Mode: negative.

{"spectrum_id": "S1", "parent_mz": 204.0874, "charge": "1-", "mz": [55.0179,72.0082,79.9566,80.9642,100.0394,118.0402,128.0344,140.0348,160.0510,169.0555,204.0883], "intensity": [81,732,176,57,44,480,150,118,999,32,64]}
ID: The ion is C8H14NO5-. Much of the strong signal is not assigned to this ion. It comes off at 1.2 min. Collision energy 57.

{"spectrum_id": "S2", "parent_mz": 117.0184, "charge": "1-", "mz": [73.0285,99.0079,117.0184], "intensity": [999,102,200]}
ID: [M-H]- of C4H6O4, probably Succinic acid, O=C(O)CCC(=O)O. It comes off at 1.1 min. Collision energy 57.
Possible structures for C4H6O4 [M-H]- (probability): 0.72 Succinic acid, O=C(O)CCC(=O)O; 0.28 other
Assigned peaks: 73.0285: C3H5O2-; 99.0079: C4H3O3-; 117.0184: C4H5O4- precursor

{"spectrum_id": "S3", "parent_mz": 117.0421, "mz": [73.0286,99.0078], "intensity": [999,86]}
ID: Tentative composition C2H5N4O2-. This scan alone may not settle the call. The spectrum may be mixed. It comes off at 1.1 min. Collision energy 57.
Possible structures for C2H6N4O2 [M-H]- (probability): 0.18 Biurea, NC(=O)NNC(N)=O; 0.82 other

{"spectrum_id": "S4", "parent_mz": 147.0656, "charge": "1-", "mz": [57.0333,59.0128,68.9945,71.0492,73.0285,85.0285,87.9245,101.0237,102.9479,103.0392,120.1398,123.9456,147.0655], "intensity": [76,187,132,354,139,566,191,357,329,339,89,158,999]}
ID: Tentative composition C6H11O4-. It comes off at 1.2 min. Collision energy 57.
Assigned peaks: 57.0333: C3H5O-; 59.0128: C2H3O2-; 71.0492: C4H7O-; 73.0285: C3H5O2-; 85.0285: C4H5O2-; 101.0237: C4H5O3-; 103.0392: C4H7O3-; 147.0655: C6H11O4- precursor

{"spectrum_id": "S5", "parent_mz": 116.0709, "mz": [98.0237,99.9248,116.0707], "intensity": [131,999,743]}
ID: The ion is C5H10NO2-. Possibly formed in the source. The spectrum may be mixed. It comes off at 1.1 min. Collision energy 57.

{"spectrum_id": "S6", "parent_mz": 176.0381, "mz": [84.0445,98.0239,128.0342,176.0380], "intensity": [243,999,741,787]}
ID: [M-H]- of C6H11NO3S, probably N-formyl-l-methionine, CSCCC(NC=O)C(=O)O. Likely class: Carboxylic acids and derivatives. It comes off at 1.1 min. Collision energy 57.
Possible structures for C6H11NO3S [M-H]- (probability): 0.74 N-formyl-l-methionine, CSCCC(NC=O)C(=O)O; 0.26 other
Assigned peaks: 84.0445: C4H6NO-; 98.0239: C4H4NO2-; 128.0342: C5H6NO3-; 176.0380: C6H10NO3S- precursor

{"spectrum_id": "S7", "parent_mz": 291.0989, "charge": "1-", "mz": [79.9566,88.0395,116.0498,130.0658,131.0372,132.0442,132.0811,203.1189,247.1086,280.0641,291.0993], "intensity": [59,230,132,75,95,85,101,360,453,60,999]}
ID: Mass differences fit CO2 to 247.1086. No confident formula. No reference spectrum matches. It comes off at 1.2 min. Collision energy 57.

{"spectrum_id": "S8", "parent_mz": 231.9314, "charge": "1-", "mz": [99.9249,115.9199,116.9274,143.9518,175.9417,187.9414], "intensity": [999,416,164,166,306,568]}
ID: Likely inorganic or metal-containing ion. It comes off at 1.1 min. Collision energy 57.

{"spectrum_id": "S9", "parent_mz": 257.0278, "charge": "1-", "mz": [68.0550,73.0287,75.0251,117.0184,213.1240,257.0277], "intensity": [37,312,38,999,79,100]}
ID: Tentative composition C10H9O8-. It comes off at 1.1 min. Collision energy 57.
Assigned peaks: 73.0287: C3H5O2-; 117.0184: C4H5O4-; 257.0277: C10H9O8- precursor

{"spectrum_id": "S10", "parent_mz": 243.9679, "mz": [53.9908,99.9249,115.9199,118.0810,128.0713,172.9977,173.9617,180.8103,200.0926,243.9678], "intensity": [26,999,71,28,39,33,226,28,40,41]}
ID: Likely inorganic or metal-containing ion. It comes off at 1.0 min. Collision energy 57.

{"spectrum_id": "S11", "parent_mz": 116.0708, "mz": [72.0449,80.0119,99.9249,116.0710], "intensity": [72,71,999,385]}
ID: The ion is C5H10NO2-. This scan alone may not settle the call. The spectrum may be mixed. It comes off at 1.2 min. Collision energy 57.

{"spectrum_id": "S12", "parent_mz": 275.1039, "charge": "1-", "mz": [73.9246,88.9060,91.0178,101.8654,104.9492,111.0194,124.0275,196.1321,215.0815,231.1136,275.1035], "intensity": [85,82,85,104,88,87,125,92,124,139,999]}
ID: Tentative composition C14H15N2O4-. This scan alone may not settle the call. It comes off at 0.9 min. Collision energy 57.
Assigned peaks: 111.0194: C4H3N2O2-; 215.0815: C12H11N2O2-; 231.1136: C13H15N2O2-; 275.1035: C14H15N2O4- precursor

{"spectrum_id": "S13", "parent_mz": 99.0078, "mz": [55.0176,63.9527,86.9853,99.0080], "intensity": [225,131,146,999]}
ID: Tentative composition C4H3O3-. It comes off at 1.0 min. Collision energy 57.

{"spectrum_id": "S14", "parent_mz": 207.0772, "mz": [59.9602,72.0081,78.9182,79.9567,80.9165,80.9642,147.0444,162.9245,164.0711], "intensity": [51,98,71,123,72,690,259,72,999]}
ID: [M-H]- of C10H12N2O3, probably N-carbamoylphenylalanine, NC(=O)NC(Cc1ccccc1)C(=O)O. Likely class: Carboxylic acids and derivatives. It comes off at 1.2 min. Collision energy 57.
Possible structures for C10H12N2O3 [M-H]- (probability): 0.77 N-carbamoylphenylalanine, NC(=O)NC(Cc1ccccc1)C(=O)O; 0.23 other
Assigned peaks: 72.0081: C2H2NO2-; 147.0444: C9H7O2- (piece *C(Cc1ccccc1)C(=O)O); 164.0711: C9H10NO2-

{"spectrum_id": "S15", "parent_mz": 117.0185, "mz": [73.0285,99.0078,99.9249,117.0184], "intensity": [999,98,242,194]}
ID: [M-H]- of C4H6O4, probably Succinic acid, O=C(O)CCC(=O)O. It comes off at 0.9 min. Collision energy 57.
Possible structures for C4H6O4 [M-H]- (probability): 0.75 Succinic acid, O=C(O)CCC(=O)O; 0.25 other
Assigned peaks: 73.0285: C3H5O2-; 99.0078: C4H3O3-; 117.0184: C4H5O4- precursor

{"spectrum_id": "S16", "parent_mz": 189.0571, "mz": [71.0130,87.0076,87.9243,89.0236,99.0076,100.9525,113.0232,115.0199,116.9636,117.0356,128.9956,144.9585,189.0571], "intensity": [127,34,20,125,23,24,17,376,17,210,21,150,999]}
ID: No confident formula. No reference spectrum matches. It comes off at 0.9 min. Collision energy 57.

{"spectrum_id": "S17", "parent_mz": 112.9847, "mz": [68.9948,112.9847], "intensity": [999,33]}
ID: [M-H]- of C2HF3O2, probably Trifluoroacetic acid, O=C(O)C(F)(F)F. Likely class: Carboxylic acids and derivatives. This scan alone may not settle the call. It comes off at 1.1 min. Collision energy 57.
Possible structures for C2HF3O2 [M-H]- (probability): 0.76 Trifluoroacetic acid, O=C(O)C(F)(F)F; 0.24 other
Assigned peaks: 68.9948: CF3-; 112.9847: C2F3O2- precursor

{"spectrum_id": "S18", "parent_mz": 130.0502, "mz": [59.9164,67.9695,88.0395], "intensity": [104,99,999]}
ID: C5H8NO3-; most likely C5H9NO3 as [M-H]-. No structure assigned. The spectrum may be mixed. It comes off at 1.2 min. Collision energy 57.
Possible structures for C5H9NO3 [M-H]- (probability): 0.41 N-acetylalanine, CC(=O)NC(C)C(=O)O; 0.16 2-(1-hydroxyethenylamino)propanoic acid, C=C(O)NC(C)C(=O)O; 0.10 N-Acetyl-beta-alanine, CC(=O)NCCC(=O)O; 0.33 other
Assigned peaks: 88.0395: C3H6NO2-

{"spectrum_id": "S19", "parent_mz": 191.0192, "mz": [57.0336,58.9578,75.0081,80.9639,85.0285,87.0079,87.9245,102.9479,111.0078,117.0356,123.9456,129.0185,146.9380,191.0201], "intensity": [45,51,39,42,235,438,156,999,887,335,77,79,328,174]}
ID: [M-H]- of C6H8O7, probably Citric acid, O=C(O)CC(O)(CC(=O)O)C(=O)O. The spectrum may be mixed. It comes off at 0.9 min. Collision energy 57.

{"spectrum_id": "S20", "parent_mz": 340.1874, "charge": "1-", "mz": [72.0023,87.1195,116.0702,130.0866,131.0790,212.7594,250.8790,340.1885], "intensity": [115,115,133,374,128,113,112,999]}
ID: The ion is C16H26N3O5-. This scan alone may not settle the call. It comes off at 1.1 min. Collision energy 57.

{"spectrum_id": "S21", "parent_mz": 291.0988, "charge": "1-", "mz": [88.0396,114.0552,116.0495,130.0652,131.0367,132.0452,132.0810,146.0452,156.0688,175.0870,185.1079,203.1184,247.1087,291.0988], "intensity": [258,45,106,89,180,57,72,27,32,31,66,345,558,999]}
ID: Tentative composition C14H15N2O5-. It comes off at 0.9 min. Collision energy 57.
Assigned peaks: 88.0396: C3H6NO2-; 114.0552: C5H8NO2-; 116.0495: C8H6N-; 130.0652: C9H8N-; 132.0452: C8H6NO-; 132.0810: C9H10N-; 146.0452: C5H8NO4-; 175.0870: C10H11N2O-; 185.1079: C12H13N2-; 203.1184: C12H15N2O-; 247.1087: C13H15N2O3-; 291.0988: C14H15N2O5- precursor

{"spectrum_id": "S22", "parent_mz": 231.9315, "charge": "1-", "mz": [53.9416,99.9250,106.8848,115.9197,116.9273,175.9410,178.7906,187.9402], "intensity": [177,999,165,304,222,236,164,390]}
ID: Likely inorganic or metal-containing ion. It comes off at 1.2 min. Collision energy 57.

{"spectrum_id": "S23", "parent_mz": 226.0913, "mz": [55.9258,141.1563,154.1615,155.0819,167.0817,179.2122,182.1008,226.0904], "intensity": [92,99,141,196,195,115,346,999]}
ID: Tentative composition C7H16NO7-. This scan alone may not settle the call. The spectrum may be mixed. It comes off at 1.2 min. Collision energy 57.

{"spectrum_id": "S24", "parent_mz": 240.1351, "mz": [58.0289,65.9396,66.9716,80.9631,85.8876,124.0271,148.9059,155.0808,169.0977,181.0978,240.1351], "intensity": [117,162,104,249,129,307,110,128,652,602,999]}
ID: Tentatively CC(C)CC1NC(=O)C(CCC(N)=O)NC1=O or a related isomer (C11H19N3O3, [M-H]-). It comes off at 1.0 min. Collision energy 57.
Possible structures for C11H19N3O3 [M-H]- (probability): 0.50 CC(C)CC1NC(=O)C(CCC(N)=O)NC1=O; 0.03 3-(5-butan-2-yl-3,6-dioxopiperazin-2-yl)propanamide, CCC(C)C1NC(=O)C(CCC(N)=O)NC1=O (in silico); 0.47 other
Assigned peaks: 58.0289: C2H4NO-; 155.0808: C7H11N2O2-; 169.0977: C8H13N2O2-; 181.0978: C9H13N2O2-; 240.1351: C11H18N3O3- precursor

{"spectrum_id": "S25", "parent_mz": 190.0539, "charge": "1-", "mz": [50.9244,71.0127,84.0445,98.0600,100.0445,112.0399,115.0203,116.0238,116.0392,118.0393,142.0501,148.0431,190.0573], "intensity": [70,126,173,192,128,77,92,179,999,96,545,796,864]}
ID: Mass differences fit C2H2O to 148.0431, CH4S to 142.0501. No confident formula. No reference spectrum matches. It comes off at 0.9 min. Collision energy 57.

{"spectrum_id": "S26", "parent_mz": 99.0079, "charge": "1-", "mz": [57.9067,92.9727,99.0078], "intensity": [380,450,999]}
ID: The ion is C4H3O3-. This scan alone may not settle the call. It comes off at 1.1 min. Collision energy 57.

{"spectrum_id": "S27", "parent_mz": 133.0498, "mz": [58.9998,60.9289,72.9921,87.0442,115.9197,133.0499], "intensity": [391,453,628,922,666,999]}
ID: Tentative composition C5H9O4-. It comes off at 1.1 min. Collision energy 57.
Assigned peaks: 72.9921: C2HO3-; 87.0442: C4H7O2-; 133.0499: C5H9O4- precursor

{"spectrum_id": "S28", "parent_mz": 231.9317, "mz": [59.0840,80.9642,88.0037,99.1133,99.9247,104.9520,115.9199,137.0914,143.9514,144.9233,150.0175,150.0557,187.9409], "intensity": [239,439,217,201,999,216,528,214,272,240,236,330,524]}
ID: Likely inorganic or metal-containing ion. It comes off at 1.0 min. Collision energy 57.

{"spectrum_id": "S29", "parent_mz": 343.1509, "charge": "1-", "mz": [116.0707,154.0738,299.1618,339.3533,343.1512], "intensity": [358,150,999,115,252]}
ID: Tentative composition C15H23N2O7-. It comes off at 1.1 min. Collision energy 57.
Assigned peaks: 116.0707: C5H10NO2-; 299.1618: C14H23N2O5-; 343.1512: C15H23N2O7- precursor

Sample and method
Acquired on: Thermo Q Exactive HF hybrid Orbitrap
Preparation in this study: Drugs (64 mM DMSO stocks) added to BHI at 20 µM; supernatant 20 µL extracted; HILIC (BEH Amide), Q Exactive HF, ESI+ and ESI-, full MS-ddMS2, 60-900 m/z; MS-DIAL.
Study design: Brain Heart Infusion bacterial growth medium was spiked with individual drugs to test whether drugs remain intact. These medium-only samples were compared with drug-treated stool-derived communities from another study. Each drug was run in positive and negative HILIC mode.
Dose: 20 µM
Medium: Brain Heart Infusion
Material: bacterial growth medium
Treatment: Alosetronmonohydrochloride
Run type: medium control
Data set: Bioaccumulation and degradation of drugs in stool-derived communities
